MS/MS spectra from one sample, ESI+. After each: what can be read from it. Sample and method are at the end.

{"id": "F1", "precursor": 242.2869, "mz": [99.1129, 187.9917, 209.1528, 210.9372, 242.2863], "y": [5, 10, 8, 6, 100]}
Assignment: Best ion formula, uncertain: C16H36N+. A better scan would help confirm this. Observed at 451 s.

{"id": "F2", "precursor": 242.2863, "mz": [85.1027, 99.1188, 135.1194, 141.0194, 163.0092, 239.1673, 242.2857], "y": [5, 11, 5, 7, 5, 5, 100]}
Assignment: Best ion formula, uncertain: C16H36N+. Observed at 452 s.

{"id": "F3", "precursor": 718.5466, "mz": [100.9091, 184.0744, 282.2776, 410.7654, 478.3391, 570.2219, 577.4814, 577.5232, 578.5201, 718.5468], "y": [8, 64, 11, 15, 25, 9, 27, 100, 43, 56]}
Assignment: Best ion formula, uncertain: C39H77NO8P+. Class: Glycerophospholipids. Confidence 0.76. Observed at 455 s.
Fragment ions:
  718.5468 C39H77NO8P+ (precursor)
  578.5201 C36H68NO4+
  577.5232 C37H69O4+
  282.2776 C18H36NO+
  184.0744 C5H15NO4P+

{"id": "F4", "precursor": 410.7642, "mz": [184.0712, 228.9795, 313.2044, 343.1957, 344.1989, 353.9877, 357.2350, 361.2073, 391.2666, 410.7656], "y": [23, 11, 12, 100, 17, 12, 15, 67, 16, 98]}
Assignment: No confident formula. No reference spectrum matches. Observed at 458 s.

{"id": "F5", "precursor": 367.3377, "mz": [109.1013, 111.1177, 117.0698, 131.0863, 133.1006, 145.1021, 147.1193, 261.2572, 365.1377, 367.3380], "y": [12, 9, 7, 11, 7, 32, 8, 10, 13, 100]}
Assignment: Best ion formula, uncertain: C27H43+. Confidence 0.55. Observed at 472 s.
Fragment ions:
  367.3380 C27H43+ (precursor)
  261.2572 C19H33+
  147.1193 C11H15+
  145.1021 C11H13+
  133.1006 C10H13+
  131.0863 C10H11+
  117.0698 C9H9+
  111.1177 C8H15+
  109.1013 C8H13+

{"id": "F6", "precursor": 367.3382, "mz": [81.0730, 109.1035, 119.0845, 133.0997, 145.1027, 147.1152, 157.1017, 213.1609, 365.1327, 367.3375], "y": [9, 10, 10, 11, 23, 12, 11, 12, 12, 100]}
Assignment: Best ion formula, uncertain: C27H43+. Observed at 474 s.

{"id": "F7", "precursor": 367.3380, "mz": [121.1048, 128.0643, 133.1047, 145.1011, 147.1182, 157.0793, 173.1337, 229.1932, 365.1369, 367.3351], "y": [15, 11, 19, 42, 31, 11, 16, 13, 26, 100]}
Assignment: Best ion formula, uncertain: C27H43+. A better scan would help confirm this. Observed at 475 s.

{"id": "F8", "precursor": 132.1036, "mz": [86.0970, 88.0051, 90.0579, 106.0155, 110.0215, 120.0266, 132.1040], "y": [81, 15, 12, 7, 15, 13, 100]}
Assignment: C6H14NO2+; most likely C6H13NO2 as [M+H]+. No structure assigned. Class: Carboxylic acids and derivatives. Confidence 0.70. Observed at 476 s.
Fragment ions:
  132.1040 C6H14NO2+ (precursor)
  86.0970 C5H12N+ (CH2O2 lost)
Structure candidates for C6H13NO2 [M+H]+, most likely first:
  15% Isoleucine, CCC(C)C(N)C(=O)O
  3% Leucine, CC(C)CC(N)C(=O)O
  82% other

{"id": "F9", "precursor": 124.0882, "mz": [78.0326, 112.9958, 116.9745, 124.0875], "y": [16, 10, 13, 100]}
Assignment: Best ion formula, uncertain: C6H10N3+. A better scan would help confirm this. Observed at 479 s.

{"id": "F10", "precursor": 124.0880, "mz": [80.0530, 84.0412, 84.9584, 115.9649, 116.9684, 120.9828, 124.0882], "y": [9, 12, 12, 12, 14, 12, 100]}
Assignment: Best ion formula, uncertain: C6H10N3+. A better scan would help confirm this. Observed at 481 s.

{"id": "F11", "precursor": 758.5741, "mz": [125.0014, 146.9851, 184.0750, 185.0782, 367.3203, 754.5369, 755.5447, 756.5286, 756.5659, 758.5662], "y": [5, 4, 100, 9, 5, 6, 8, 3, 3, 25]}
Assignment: C42H81NO8P+; most likely C42H80NO8P as [M+H]+. No structure assigned. Class: Glycerophospholipids. Confidence 0.99. Observed at 493 s.
Fragment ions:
  758.5662 C42H81NO8P+ (precursor)
  367.3203 C23H43O3+
  125.0014 C2H6O4P+

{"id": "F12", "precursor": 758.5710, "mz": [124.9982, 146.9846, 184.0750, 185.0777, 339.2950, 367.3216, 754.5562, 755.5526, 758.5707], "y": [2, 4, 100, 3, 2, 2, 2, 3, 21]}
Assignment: Tentatively the lipid PC 34:2 (C42H80NO8P, [M+H]+). Confidence 0.52. Observed at 503 s.
Fragment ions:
  758.5707 C42H81NO8P+ (precursor)
  146.9846 C4H4O4P+

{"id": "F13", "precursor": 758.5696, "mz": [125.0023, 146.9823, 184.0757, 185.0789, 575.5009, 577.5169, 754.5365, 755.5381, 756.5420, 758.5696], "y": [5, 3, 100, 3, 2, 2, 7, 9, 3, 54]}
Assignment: Tentatively the lipid PC 34:2 (C42H80NO8P, [M+H]+). Confidence 0.52. Observed at 503 s.

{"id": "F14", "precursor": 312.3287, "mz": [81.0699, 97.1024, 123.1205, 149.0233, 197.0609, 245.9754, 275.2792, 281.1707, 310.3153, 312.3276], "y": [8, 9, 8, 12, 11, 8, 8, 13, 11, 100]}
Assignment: Best ion formula, uncertain: C20H42NO+. A better scan would help confirm this. Observed at 504 s.

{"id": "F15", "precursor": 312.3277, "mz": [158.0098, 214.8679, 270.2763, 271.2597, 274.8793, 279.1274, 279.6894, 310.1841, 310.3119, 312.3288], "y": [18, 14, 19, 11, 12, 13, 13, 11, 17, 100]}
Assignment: Best ion formula, uncertain: C20H42NO+. A better scan would help confirm this. Observed at 507 s.

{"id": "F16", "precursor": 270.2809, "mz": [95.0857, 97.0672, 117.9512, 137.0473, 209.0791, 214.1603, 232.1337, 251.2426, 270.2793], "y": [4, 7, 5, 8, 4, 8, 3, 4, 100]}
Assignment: Best ion formula, uncertain: C17H36NO+. A better scan would help confirm this. Observed at 508 s.

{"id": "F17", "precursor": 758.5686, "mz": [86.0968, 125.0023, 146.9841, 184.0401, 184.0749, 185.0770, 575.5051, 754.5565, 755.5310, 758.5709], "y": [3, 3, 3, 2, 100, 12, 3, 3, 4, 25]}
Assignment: Tentatively the lipid PC 34:2 (C42H80NO8P, [M+H]+). Confidence 0.52. Observed at 508 s.

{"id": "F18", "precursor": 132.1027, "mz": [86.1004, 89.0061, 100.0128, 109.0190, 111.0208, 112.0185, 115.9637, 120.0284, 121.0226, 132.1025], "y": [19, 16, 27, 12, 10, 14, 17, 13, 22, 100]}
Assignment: Best ion formula, uncertain: C6H14NO2+. Observed at 514 s.

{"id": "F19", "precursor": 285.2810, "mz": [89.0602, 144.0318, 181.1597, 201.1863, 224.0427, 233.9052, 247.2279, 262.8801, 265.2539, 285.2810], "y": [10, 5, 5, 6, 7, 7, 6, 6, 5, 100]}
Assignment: Best ion formula, uncertain: C18H37O2+. Observed at 515 s.

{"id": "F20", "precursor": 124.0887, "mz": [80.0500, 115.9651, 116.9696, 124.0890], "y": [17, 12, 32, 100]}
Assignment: C6H10N3+; most likely C6H9N3 as [M+H]+. No structure assigned. Observed at 515 s.

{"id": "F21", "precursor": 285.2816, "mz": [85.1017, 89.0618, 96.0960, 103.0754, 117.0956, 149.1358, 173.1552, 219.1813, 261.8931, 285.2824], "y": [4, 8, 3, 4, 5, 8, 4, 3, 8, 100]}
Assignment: Best ion formula, uncertain: C18H37O2+. Observed at 516 s.

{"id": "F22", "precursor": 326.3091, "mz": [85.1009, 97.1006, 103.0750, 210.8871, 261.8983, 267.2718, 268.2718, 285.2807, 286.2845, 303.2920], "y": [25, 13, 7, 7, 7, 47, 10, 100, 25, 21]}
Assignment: Best ion formula, uncertain: C20H40NO2+. Confidence 0.53. Observed at 520 s.
Fragment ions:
  285.2807 C18H37O2+ (C2H3N lost)
  267.2718 C18H35O+ (C2H5NO lost)
  103.0750 C5H11O2+
  97.1006 C7H13+
  85.1009 C6H13+

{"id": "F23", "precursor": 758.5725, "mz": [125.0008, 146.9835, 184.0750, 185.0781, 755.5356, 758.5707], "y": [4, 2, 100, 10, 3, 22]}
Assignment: Tentatively the lipid PC 34:2 (C42H80NO8P, [M+H]+). Confidence 0.54. Observed at 521 s.
Fragment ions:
  758.5707 C42H81NO8P+ (precursor)
  125.0008 C2H6O4P+

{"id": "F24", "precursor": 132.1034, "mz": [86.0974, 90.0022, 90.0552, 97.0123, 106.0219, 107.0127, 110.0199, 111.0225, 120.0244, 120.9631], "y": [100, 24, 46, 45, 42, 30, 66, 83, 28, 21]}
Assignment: C6H14NO2+; most likely C6H13NO2 as [M+H]+. No structure assigned. Some main peaks are unassigned, so the spectrum may be mixed. Observed at 521 s.

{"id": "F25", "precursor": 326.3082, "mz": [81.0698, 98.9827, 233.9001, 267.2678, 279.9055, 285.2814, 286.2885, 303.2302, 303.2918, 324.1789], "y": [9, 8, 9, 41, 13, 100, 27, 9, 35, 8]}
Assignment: Best ion formula, uncertain: C20H40NO2+. Confidence 0.82. Observed at 521 s.
Fragment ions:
  285.2814 C18H37O2+ (C2H3N lost)
  267.2678 C18H35O+ (C2H5NO lost)
  81.0698 C6H9+

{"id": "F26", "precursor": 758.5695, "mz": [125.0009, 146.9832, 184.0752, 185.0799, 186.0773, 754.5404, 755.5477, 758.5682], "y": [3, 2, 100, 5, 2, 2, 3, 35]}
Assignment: Tentatively the lipid PC 34:2 (C42H80NO8P, [M+H]+). Confidence 0.54. Observed at 522 s.

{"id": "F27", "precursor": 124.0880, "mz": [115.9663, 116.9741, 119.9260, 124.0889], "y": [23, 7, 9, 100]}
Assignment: Best ion formula, uncertain: C6H10N3+. A better scan would help confirm this. Observed at 523 s.

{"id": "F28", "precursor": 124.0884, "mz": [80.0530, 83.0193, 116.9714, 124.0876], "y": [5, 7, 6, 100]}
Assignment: Best ion formula, uncertain: C6H10N3+. A better scan would help confirm this. Observed at 524 s.

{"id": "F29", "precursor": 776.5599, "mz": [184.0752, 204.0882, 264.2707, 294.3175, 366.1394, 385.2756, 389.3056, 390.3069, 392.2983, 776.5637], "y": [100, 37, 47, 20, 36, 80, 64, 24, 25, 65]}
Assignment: Best ion formula, uncertain: C45H79NO7P+. Confidence 0.77. Observed at 533 s.
Fragment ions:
  776.5637 C45H79NO7P+ (precursor)
  389.3056 C25H41O3+
  294.3175 C20H40N+
  264.2707 C18H34N+

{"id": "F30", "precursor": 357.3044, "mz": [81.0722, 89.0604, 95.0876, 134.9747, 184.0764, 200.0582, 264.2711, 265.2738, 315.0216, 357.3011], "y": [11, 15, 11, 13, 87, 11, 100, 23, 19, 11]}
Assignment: Low-mass fragments fit 95.0876 C7H11+, 89.0604 C4H9O2+, 81.0722 C6H9+. Possible markers: 89.0604 (polyethylene glycol unit). No confident formula. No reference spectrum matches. Observed at 538 s.

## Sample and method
Organism or sample type: Mus musculus
MS platform: maXis
Preparation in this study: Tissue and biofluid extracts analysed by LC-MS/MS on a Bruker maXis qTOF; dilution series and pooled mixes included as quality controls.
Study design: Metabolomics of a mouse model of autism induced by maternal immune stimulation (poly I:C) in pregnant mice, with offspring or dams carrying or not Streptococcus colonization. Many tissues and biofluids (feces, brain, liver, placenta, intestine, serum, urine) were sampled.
Material: brain
Treatment: poly I:C, Streptococcus
Dataset: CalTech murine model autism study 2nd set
